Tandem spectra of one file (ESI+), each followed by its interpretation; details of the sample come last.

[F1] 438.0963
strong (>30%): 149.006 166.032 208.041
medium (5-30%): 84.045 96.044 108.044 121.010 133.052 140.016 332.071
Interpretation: Fragments with one fitting formula: 108.044 C6H6NO+, 96.044 C5H6NO+, 84.045 C4H6NO+. Possible markers: 84.045 (glutamate or glutamine fragment). Retention time: 644 s.

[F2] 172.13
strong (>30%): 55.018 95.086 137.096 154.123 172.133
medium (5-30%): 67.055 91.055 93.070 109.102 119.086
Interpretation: No confident match or formula. Retention time: 650 s.

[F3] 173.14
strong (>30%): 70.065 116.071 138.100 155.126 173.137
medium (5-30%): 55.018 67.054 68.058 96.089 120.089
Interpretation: Fragments with one fitting formula: 116.071 C5H10NO2+, 70.065 C4H8N+. Possible markers: 70.065 (proline immonium). Retention time: 672 s.

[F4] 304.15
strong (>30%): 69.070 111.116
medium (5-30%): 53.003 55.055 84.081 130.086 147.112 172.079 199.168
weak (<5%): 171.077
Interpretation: Fragments with one fitting formula: 130.086 C6H12NO2+, 84.081 C5H10N+, 69.070 C5H9+, 55.055 C4H7+. Possible markers: 84.081 (lysine or pipecolate immonium). Retention time: 681 s.

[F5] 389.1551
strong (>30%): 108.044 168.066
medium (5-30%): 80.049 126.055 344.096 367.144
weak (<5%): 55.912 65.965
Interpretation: Fragments with one fitting formula: 168.066 C8H10NO3+, 126.055 C6H8NO2+, 108.044 C6H6NO+, 80.049 C5H6N+. Retention time: 689 s.

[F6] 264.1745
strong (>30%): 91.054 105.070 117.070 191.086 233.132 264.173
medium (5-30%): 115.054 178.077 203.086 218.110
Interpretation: Fragments with one fitting formula: 117.070 C9H9+, 115.054 C9H7+, 105.070 C8H9+, 91.054 C7H7+. Possible markers: 91.054 (benzyl or tropylium). Retention time: 694 s.

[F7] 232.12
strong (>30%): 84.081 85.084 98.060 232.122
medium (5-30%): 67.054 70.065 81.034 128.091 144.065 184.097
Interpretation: Fragments with one fitting formula: 98.060 C5H8NO+, 84.081 C5H10N+, 81.034 C5H5O+, 70.065 C4H8N+, 67.054 C5H7+. Possible markers: 84.081 (lysine or pipecolate immonium), 70.065 (proline immonium). Retention time: 699 s.

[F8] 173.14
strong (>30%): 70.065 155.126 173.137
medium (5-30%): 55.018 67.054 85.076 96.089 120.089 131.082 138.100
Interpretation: Fragments with one fitting formula: 85.076 C4H9N2+, 70.065 C4H8N+. Possible markers: 70.065 (proline immonium). Retention time: 713 s.

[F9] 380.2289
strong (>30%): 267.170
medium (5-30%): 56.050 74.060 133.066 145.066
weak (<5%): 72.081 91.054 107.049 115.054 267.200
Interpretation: Fragments with one fitting formula: 74.060 C3H8NO+, 56.050 C3H6N+. Retention time: 714 s.

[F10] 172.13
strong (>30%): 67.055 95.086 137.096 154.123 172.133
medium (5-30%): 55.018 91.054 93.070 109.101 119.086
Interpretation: Unassigned. Retention time: 715 s.

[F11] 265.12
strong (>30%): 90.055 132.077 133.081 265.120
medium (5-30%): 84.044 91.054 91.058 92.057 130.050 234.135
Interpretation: Fragments with one fitting formula: 130.050 C5H8NO3+, 91.054 C7H7+, 90.055 C3H8NO2+, 84.044 C4H6NO+. Possible markers: 91.054 (benzyl or tropylium), 84.044 (glutamate or glutamine fragment). Retention time: 718 s.

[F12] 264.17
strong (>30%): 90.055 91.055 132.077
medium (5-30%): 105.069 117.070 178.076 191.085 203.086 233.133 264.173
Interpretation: Fragments with one fitting formula: 105.069 C8H9+, 91.055 C7H7+, 90.055 C3H8NO2+. Possible markers: 91.055 (benzyl or tropylium). Retention time: 728 s.

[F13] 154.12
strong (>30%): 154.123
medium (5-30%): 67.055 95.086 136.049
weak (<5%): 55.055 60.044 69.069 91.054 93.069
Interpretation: Unassigned. Retention time: 731 s.

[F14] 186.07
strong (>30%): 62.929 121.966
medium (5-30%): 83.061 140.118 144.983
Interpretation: Fragments with one fitting formula: 83.061 C4H7N2+. Retention time: 763 s.

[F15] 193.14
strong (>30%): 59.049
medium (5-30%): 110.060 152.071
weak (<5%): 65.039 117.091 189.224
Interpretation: Unassigned. Retention time: 768 s.

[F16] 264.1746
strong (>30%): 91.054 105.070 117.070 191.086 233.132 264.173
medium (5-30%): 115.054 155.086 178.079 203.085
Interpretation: Fragments with one fitting formula: 155.086 C12H11+, 117.070 C9H9+, 115.054 C9H7+, 105.070 C8H9+, 91.054 C7H7+. Possible markers: 91.054 (benzyl or tropylium). Retention time: 778 s.

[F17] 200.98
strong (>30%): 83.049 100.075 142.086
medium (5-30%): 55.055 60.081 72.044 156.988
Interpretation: Not annotated. Retention time: 807 s.

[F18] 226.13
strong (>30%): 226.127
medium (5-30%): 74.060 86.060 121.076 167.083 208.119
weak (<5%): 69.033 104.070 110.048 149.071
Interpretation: Fragments with one fitting formula: 121.076 C7H9N2+, 74.060 C3H8NO+. Retention time: 812 s.

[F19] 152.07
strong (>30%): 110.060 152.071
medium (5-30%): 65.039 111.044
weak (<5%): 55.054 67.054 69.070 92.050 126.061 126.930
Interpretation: Fragments with one fitting formula: 111.044 C6H7O2+, 110.060 C6H8NO+, 65.039 C5H5+. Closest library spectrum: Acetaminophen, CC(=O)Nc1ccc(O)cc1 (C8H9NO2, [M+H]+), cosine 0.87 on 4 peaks; too weak to name it. Retention time: 818 s.

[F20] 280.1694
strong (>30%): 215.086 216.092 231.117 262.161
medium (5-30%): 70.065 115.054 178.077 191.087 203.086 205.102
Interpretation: Fragments with one fitting formula: 115.054 C9H7+, 70.065 C4H8N+. Retention time: 839 s.

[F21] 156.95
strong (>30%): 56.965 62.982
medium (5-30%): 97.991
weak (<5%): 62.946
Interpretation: Likely inorganic or metal-containing ion. Retention time: 857 s.

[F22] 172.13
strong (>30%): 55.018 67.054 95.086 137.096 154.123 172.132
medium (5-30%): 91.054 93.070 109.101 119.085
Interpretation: No annotation. Retention time: 905 s.

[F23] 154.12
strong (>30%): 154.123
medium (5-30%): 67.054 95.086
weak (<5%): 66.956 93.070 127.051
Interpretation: No confident match or formula. Retention time: 922 s.

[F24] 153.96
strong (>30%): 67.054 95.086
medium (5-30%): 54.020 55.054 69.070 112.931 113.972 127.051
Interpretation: Not annotated. Retention time: 927 s.

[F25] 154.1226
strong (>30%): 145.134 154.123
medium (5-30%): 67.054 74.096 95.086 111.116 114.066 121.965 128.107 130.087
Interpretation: Fragments with one fitting formula: 128.107 C7H14NO+, 95.086 C7H11+, 74.096 C4H12N+, 67.054 C5H7+. Retention time: 986 s.

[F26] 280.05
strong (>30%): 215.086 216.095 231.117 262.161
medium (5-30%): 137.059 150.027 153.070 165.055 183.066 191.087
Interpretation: Unknown. Retention time: 1048 s.

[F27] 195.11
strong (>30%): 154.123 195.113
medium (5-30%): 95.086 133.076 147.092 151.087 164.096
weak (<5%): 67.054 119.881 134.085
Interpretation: Fragments with one fitting formula: 151.087 C8H11N2O+, 95.086 C7H11+, 67.054 C5H7+. Retention time: 1068 s.

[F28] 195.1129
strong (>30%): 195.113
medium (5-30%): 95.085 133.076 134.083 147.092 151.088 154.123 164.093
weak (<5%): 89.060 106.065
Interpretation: Fragments with one fitting formula: 164.093 C7H10N5+, 133.076 C8H9N2+, 106.065 C7H8N+, 89.060 C4H9O2+. Retention time: 1083 s.

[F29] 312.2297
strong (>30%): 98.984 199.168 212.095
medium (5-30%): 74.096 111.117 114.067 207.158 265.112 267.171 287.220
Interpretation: Fragments with one fitting formula: 74.096 C4H12N+. Retention time: 1116 s.

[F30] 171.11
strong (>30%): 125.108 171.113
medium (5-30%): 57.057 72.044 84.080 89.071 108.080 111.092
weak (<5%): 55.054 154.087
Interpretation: Fragments with one fitting formula: 89.071 C3H9N2O+. Retention time: 1184 s.

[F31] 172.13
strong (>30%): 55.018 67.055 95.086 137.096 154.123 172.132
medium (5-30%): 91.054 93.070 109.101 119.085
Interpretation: No annotation. Retention time: 1278 s.

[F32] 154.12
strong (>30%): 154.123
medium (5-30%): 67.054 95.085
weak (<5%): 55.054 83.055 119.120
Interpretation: Unassigned. Retention time: 1297 s.

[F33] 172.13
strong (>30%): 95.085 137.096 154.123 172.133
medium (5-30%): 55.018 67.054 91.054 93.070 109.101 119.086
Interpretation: No confident match or formula. Retention time: 1355 s.

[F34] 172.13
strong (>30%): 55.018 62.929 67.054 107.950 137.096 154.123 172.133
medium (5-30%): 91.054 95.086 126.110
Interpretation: Not annotated. Retention time: 1419 s.

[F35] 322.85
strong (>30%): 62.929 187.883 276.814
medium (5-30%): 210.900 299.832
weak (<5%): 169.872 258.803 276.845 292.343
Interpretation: Likely inorganic or metal-containing ion. Retention time: 1440 s.

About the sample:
Organism or sample type: Homo sapiens
Acquired on: Q Exactive
Extract: chloroform/methanol/water (1:3:1)
Material: urine
Clinical group: resistant hypertension patients
Smoking: NonSmoker
Method: pHILIC, Q Exactive, positive mode MS/MS
Dataset: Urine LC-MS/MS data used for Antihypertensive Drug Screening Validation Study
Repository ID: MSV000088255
